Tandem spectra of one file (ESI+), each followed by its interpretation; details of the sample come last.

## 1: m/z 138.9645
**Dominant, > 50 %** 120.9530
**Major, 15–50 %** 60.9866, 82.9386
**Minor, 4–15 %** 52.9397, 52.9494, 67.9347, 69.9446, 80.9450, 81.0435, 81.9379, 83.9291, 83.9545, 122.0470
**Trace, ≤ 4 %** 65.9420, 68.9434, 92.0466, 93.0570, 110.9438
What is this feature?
Reads as inorganic or metal-containing ion.

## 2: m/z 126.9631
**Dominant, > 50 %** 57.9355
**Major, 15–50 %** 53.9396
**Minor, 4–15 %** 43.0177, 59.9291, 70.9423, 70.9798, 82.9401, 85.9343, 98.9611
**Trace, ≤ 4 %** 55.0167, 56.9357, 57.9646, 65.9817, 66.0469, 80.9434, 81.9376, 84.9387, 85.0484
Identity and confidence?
Reads as inorganic or metal-containing ion.

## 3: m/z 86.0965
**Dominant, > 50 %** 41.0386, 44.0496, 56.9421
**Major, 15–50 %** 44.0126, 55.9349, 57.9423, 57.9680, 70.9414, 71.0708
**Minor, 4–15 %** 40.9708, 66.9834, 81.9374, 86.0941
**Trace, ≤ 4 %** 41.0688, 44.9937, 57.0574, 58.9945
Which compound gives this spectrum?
Ion C5H12N+, likely [M+H]+ of C5H11N; structure open. Much of the strong signal is not assigned to this ion.

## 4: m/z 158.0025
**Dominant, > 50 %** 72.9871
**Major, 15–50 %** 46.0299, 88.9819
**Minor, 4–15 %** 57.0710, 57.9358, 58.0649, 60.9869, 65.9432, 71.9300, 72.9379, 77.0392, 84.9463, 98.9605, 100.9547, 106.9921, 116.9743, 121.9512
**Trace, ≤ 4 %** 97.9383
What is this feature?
Reads as inorganic or metal-containing ion.

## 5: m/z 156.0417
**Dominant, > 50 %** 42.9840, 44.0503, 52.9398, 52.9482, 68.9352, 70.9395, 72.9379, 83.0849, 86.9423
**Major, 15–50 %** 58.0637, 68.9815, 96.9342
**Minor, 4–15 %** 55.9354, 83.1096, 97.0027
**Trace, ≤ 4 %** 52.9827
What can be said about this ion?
Mass differences fit H3PO4 to 58.0637. Small ions: 58.0637 C3H8N+, 44.0503 C2H6N+.

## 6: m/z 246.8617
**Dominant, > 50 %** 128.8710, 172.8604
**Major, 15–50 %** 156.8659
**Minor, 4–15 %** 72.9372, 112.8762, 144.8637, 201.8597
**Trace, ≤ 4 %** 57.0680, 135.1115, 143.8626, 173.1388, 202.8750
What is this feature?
Reads as inorganic or metal-containing ion.

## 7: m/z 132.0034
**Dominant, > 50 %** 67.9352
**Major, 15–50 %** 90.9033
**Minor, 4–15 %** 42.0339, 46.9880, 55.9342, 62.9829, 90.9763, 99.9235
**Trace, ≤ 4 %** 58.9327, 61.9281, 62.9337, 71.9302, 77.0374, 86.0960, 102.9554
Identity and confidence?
Reads as inorganic or metal-containing ion.

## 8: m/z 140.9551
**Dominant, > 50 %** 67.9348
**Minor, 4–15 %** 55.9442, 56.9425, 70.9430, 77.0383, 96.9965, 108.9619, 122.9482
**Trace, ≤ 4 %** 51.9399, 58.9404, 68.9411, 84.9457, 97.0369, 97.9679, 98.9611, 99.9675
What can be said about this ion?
Reads as inorganic or metal-containing ion.

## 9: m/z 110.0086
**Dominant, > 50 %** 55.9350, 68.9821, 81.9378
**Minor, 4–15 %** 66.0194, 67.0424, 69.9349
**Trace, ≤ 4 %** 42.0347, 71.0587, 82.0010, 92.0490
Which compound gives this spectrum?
Reads as inorganic or metal-containing ion.

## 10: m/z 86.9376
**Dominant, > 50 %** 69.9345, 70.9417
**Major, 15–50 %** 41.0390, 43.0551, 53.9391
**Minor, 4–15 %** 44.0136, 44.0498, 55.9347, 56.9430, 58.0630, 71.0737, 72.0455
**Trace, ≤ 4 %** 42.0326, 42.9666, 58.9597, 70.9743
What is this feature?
Unknown.

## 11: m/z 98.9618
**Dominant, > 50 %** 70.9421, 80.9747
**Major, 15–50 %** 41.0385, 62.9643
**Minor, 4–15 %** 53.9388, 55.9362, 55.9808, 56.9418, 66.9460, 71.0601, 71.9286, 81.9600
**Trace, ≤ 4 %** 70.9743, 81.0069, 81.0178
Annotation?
Reads as inorganic or metal-containing ion.

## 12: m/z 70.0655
**Dominant, > 50 %** 70.0653 [C4H8N+ precursor]
**Major, 15–50 %** 41.0388 [C3H5+], 43.0314, 43.0546 [C3H7+], 54.0343 [C3H4N+]
**Minor, 4–15 %** 55.9356
Best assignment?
Ion C4H8N+, likely [M+H]+ of C4H7N; structure open.
Possible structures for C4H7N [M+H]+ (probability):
  Butyronitrile, CCCC#N (0.33)
  1-Pyrroline, C1=NCCC1 (0.06)
  not listed (0.61)

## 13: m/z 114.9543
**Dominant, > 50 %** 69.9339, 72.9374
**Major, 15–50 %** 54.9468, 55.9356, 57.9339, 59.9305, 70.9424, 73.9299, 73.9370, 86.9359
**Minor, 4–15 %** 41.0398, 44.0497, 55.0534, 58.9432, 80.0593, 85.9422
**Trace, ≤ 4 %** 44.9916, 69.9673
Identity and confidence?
Reads as inorganic or metal-containing ion.

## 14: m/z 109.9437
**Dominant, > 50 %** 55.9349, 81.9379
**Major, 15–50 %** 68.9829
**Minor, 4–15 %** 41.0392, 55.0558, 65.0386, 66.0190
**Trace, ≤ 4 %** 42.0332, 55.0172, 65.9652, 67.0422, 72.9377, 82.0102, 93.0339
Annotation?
Reads as inorganic or metal-containing ion.

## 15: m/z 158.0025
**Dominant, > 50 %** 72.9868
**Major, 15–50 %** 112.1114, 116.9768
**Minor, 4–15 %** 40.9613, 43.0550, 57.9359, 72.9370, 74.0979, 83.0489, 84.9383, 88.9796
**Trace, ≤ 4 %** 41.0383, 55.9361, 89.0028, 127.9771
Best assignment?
Reads as inorganic or metal-containing ion.

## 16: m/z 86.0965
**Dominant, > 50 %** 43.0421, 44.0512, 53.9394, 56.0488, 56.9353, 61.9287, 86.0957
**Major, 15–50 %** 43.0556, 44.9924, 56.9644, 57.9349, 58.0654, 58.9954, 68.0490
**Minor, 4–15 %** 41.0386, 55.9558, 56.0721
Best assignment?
Tentative composition C5H12N+. Much of the strong signal is not assigned to this ion.

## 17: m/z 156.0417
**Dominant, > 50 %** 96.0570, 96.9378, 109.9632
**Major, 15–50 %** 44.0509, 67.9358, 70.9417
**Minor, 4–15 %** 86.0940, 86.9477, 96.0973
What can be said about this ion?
Tentative composition C3H11NO4P+. Much of the strong signal is not assigned to this ion.

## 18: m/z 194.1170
**Dominant, > 50 %** 135.0444 [C8H7O2+]
**Major, 15–50 %** 58.0657 [C3H8N+], 107.0493 [C7H7O+], 180.9077
**Minor, 4–15 %** 43.0180 [C2H3O+], 55.9345, 84.9554, 124.0430, 132.9511, 133.9117, 134.0908, 149.9055
**Trace, ≤ 4 %** 58.0876, 72.9370, 85.0836, 134.8893, 152.9020
Annotation?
Tentative composition C11H16NO2+. The call may need more than this one scan.

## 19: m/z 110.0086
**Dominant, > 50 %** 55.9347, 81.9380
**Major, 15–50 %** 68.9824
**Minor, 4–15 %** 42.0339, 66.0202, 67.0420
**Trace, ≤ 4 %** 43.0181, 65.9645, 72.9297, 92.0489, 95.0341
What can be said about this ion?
Reads as inorganic or metal-containing ion.

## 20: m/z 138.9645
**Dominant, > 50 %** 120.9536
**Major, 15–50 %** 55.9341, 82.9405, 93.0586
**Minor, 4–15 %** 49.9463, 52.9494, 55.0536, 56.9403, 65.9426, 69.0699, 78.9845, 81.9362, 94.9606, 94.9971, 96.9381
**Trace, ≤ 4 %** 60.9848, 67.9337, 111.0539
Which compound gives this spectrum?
Reads as inorganic or metal-containing ion.

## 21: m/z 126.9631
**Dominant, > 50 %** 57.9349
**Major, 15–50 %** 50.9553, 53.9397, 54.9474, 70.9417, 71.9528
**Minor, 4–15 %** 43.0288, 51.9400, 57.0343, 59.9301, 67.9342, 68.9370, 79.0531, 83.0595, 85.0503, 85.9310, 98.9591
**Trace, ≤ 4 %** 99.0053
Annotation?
Reads as inorganic or metal-containing ion.

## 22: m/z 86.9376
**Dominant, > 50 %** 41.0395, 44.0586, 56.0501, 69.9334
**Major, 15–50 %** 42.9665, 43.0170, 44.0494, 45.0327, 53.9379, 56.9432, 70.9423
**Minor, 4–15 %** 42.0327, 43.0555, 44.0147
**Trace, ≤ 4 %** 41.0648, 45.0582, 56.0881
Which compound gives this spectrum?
Not annotated.

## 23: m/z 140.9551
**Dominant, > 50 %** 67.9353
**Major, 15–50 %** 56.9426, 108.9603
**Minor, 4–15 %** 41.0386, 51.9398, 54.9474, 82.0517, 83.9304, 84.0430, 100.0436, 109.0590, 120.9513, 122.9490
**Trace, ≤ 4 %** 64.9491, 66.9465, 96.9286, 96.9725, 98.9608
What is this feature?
Reads as inorganic or metal-containing ion.

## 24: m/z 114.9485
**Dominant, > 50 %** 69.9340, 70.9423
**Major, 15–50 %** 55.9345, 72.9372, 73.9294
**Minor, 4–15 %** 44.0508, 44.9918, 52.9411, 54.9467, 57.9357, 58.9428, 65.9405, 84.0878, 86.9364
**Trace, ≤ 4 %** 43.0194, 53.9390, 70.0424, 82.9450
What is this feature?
Reads as inorganic or metal-containing ion.

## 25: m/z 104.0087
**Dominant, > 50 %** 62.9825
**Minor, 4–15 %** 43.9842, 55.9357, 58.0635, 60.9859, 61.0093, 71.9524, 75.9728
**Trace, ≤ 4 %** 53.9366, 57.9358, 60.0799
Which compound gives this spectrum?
Reads as inorganic or metal-containing ion.

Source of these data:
Organism: Homo sapiens
Instrument: 6545 Q-TOF LC/MS
Study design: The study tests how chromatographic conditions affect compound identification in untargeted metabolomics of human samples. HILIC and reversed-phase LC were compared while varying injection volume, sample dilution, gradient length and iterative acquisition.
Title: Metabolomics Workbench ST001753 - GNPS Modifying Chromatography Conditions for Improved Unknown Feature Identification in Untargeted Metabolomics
